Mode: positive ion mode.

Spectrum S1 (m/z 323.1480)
strong (>30%): 287.128 [C17H19O4+ (2 H2O lost)] 305.138 [C17H21O5+ (H2O lost)] 323.149 [C17H23O6+ precursor]
medium (5-30%): 269.116 [C17H17O3+ (3 H2O lost)]
weak (<5%): 95.085 193.049 [C10H9O4+] 207.065 259.132 261.147
-> C17H23O6+; most likely C17H22O6 as [M+H]+. No structure assigned. Retention time: 126 s.

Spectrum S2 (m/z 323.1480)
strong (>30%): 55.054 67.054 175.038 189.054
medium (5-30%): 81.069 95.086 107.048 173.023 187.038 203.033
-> Reads as metal adduct ion. Retention time: 126 s.

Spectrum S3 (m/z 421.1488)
strong (>30%): 229.096 [C13H13N2O2+] 257.091 [C14H13N2O3+]
medium (5-30%): 147.055 [C8H7N2O+] 185.106 [C12H13N2+] 211.083 [C8H11N4O3+] 217.059 [C11H9N2O3+]
weak (<5%): 199.085 205.061 230.096 332.101
-> Tentatively Fumigatoside F, CC1NC2N(C1=O)c1ccccc1C2(O)CC(C(=O)O)n1cnc2ccccc2c1=O (C22H20N4O5, [M+H]+). A better scan would help confirm this. Retention time: 127 s.
Candidates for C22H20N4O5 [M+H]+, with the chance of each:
Fumigatoside F, CC1NC2N(C1=O)c1ccccc1C2(O)CC(C(=O)O)n1cnc2ccccc2c1=O (0.61)
not listed (0.39)

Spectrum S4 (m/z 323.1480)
strong (>30%): 287.127 [C17H19O4+ (2 H2O lost)] 305.137 [C17H21O5+ (H2O lost)] 323.148 [C17H23O6+ precursor]
medium (5-30%): 269.116 [C17H17O3+ (3 H2O lost)]
weak (<5%): 95.086 193.049 [C10H9O4+] 207.065 261.147
-> C17H23O6+; most likely C17H22O6 as [M+H]+. No structure assigned. Retention time: 128 s.

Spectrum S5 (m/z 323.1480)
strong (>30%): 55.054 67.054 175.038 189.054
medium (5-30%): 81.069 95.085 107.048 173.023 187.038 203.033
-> Reads as metal adduct ion. Retention time: 128 s.

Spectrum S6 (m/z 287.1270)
strong (>30%): 55.054 [C4H7+] 77.038 [C6H5+] 91.055 [C7H7+] 102.047 103.052 [C8H7+] 117.912 132.995 143.047 [C10H7O+] 171.080 [C12H11O+] 175.038 [C10H7O3+]
-> Ion formula probably C17H19O4+. Retention time: 129 s.

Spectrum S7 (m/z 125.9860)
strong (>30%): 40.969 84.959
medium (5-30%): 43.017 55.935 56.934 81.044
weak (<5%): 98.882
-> Reads as inorganic or metal-containing ion. Retention time: 129 s.

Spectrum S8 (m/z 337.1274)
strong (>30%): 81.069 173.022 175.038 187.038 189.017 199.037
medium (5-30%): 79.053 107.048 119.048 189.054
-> Reads as metal adduct ion. Retention time: 130 s.

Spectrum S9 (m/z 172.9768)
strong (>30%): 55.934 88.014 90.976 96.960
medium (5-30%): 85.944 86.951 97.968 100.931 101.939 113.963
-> Reads as inorganic or metal-containing ion. Retention time: 130 s.

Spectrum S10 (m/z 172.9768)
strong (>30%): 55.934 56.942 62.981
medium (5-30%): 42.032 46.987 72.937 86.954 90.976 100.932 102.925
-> Reads as inorganic or metal-containing ion. Retention time: 130 s.

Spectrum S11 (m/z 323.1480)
strong (>30%): 287.127 [C17H19O4+ (2 H2O lost)] 323.149 [C17H23O6+ precursor]
medium (5-30%): 269.116 [C17H17O3+ (3 H2O lost)] 305.137 [C17H21O5+ (H2O lost)]
weak (<5%): 95.086 175.038 [C10H7O3+] 193.049 [C10H9O4+] 207.064 259.133 [C16H19O3+ (CH2O2 + H2O lost)] 261.149
-> C17H23O6+; most likely C17H22O6 as [M+H]+. No structure assigned. Retention time: 131 s.

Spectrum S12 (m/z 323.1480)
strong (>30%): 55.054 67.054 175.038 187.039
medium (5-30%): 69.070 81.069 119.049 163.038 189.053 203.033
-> Reads as metal adduct ion. Retention time: 131 s.

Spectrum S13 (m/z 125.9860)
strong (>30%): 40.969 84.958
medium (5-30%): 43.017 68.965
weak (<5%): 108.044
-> Reads as inorganic or metal-containing ion. A better scan would help confirm this. Retention time: 131 s.

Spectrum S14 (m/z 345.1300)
strong (>30%): 67.053 81.069 91.054 [C7H7+] 97.063
medium (5-30%): 43.018 [C2H3O+] 55.054 [C4H7+] 92.057 97.101 [C7H13+] 129.071 [C10H9+] 186.014
-> C17H22NaO6+; most likely C17H22O6 as [M+Na]+. No structure assigned. This ion alone may not settle the call. Retention time: 132 s.

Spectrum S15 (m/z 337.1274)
strong (>30%): 319.117 [C17H19O6+ (H2O lost)] 337.127 [C17H21O7+ precursor]
medium (5-30%): 301.106 [C17H17O5+ (2 H2O lost)]
weak (<5%): 273.113 283.096 [C17H15O4+ (3 H2O lost)]
-> C17H21O7+; most likely C17H20O7 as [M+H]+. No structure assigned. A better scan would help confirm this. Retention time: 132 s.

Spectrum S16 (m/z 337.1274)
strong (>30%): 283.095 [C17H15O4+ (3 H2O lost)] 301.106 [C17H17O5+ (2 H2O lost)] 319.116 [C17H19O6+ (H2O lost)]
medium (5-30%): 175.037 [C10H7O3+] 189.016 203.033 [C11H7O4+] 217.049 [C12H9O4+] 229.048 255.100 [C16H15O3+ (CH6O4 lost)] 273.111 [C16H17O4+ (CH2O2 + H2O lost)]
-> C17H21O7+; most likely C17H20O7 as [M+H]+. No structure assigned. Retention time: 132 s.

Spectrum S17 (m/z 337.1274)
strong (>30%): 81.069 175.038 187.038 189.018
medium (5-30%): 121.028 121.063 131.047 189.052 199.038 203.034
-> Reads as metal adduct ion. Retention time: 132 s.

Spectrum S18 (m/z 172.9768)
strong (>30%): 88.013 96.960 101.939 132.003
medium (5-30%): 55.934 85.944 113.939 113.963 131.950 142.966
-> Reads as inorganic or metal-containing ion. Retention time: 132 s.

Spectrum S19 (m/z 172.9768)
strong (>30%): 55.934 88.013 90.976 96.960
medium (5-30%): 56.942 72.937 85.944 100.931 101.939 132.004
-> Reads as inorganic or metal-containing ion. Retention time: 132 s.

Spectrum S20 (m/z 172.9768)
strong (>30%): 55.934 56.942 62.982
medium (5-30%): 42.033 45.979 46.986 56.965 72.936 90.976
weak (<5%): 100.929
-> Reads as inorganic or metal-containing ion. Retention time: 132 s.

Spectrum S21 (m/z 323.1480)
strong (>30%): 287.127 [C17H19O4+ (2 H2O lost)] 305.137 [C17H21O5+ (H2O lost)] 323.149 [C17H23O6+ precursor]
medium (5-30%): 269.116 [C17H17O3+ (3 H2O lost)]
weak (<5%): 95.085 113.095 175.038 [C10H7O3+] 193.048 [C10H9O4+] 207.064 259.132 [C16H19O3+ (CH2O2 + H2O lost)]
-> C17H23O6+; most likely C17H22O6 as [M+H]+. No structure assigned. Retention time: 133 s.

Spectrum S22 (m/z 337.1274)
strong (>30%): 319.117 [C17H19O6+ (H2O lost)] 337.126 [C17H21O7+ precursor]
medium (5-30%): 283.096 [C17H15O4+ (3 H2O lost)] 301.107 [C17H17O5+ (2 H2O lost)]
weak (<5%): 231.030 233.037 255.103 273.108 290.959 314.068
-> C17H21O7+; most likely C17H20O7 as [M+H]+. No structure assigned. A better scan would help confirm this. Retention time: 135 s.

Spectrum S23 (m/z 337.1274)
strong (>30%): 301.105 [C17H17O5+ (2 H2O lost)] 319.117 [C17H19O6+ (H2O lost)]
medium (5-30%): 175.037 [C10H7O3+] 189.018 244.031 255.099 [C16H15O3+ (CH6O4 lost)] 257.117 [C16H17O3+ (CH4O4 lost)] 273.112 [C16H17O4+ (CH2O2 + H2O lost)] 283.096 [C17H15O4+ (3 H2O lost)] 337.126 [C17H21O7+ precursor]
-> C17H21O7+; most likely C17H20O7 as [M+H]+. No structure assigned. Retention time: 135 s.

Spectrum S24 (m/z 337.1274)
strong (>30%): 79.054 [C6H7+] 81.069 [C6H9+] 107.047 [C7H7O+] 115.055 [C9H7+] 121.064 [C8H9O+] 145.063 [C10H9O+] 175.038 [C10H7O3+] 189.016 189.053 [C11H9O3+] 203.031
-> C17H21O7+; most likely C17H20O7 as [M+H]+. No structure assigned. Retention time: 135 s.

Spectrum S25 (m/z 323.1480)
strong (>30%): 287.127 [C17H19O4+ (2 H2O lost)] 305.137 [C17H21O5+ (H2O lost)] 323.149 [C17H23O6+ precursor]
medium (5-30%): 269.116 [C17H17O3+ (3 H2O lost)]
weak (<5%): 95.086 [C7H11+] 175.038 193.049 [C10H9O4+] 207.065 217.049 259.132 [C16H19O3+ (CH2O2 + H2O lost)]
-> C17H23O6+; most likely C17H22O6 as [M+H]+. No structure assigned. Retention time: 135 s.

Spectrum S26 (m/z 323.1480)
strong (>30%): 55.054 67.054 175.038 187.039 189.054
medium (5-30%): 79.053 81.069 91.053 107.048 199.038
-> Reads as metal adduct ion. Retention time: 135 s.

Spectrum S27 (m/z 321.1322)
strong (>30%): 303.122 [C17H19O5+ (H2O lost)]
medium (5-30%): 175.038 [C10H7O3+] 257.116 [C16H17O3+ (CH2O2 + H2O lost)] 267.100 [C17H15O3+ (3 H2O lost)] 275.127 [C16H19O4+ (CH2O2 lost)] 285.111 [C17H17O4+ (2 H2O lost)]
weak (<5%): 43.017 [C2H3O+] 111.079 [C7H11O+] 171.115 227.067 [C14H11O3+ (C3H10O3 lost)]
-> C17H21O6+; most likely C17H20O6 as [M+H]+. No structure assigned. A better scan would help confirm this. Retention time: 136 s.

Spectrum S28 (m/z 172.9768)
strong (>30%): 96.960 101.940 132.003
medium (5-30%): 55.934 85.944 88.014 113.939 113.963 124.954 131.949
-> Reads as inorganic or metal-containing ion. Retention time: 137 s.

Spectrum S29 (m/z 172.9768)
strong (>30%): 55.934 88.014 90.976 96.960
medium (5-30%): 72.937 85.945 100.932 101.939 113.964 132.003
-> Reads as inorganic or metal-containing ion. Retention time: 137 s.

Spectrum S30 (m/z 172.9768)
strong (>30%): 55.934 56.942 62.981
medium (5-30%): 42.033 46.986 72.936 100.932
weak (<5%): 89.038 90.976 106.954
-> Reads as inorganic or metal-containing ion. Retention time: 137 s.

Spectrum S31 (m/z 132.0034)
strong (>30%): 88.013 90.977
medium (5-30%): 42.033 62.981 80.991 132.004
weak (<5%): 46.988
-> Reads as inorganic or metal-containing ion. A better scan would help confirm this. Retention time: 137 s.

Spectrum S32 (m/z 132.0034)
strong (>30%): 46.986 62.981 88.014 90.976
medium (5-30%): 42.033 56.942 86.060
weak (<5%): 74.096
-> Reads as inorganic or metal-containing ion. Retention time: 137 s.

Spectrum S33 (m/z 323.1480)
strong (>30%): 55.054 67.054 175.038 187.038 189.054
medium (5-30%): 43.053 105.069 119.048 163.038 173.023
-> Reads as metal adduct ion. Retention time: 138 s.

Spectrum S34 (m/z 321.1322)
strong (>30%): 303.122 [C17H19O5+ (H2O lost)]
medium (5-30%): 175.038 [C10H7O3+] 213.054 229.085 [C14H13O3+ (C3H8O3 lost)] 267.099 [C17H15O3+ (3 H2O lost)] 275.126 [C16H19O4+ (CH2O2 lost)] 285.110 [C17H17O4+ (2 H2O lost)]
weak (<5%): 165.053 201.054 205.049 [C11H9O4+]
-> C17H21O6+; most likely C17H20O6 as [M+H]+. No structure assigned. A better scan would help confirm this. Retention time: 138 s.

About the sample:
Organism or sample type: Penicillium atrosanguineum
Acquired on: 6545 Q-TOF LC/MS
Medium: liquid CYA
Extract: methanol 1:1
Time: 11 days
Strain: 34669
Genotype: wild type
Study: Phoenicin switch: Penicillium atrosanguineum on various growth media dataset 2
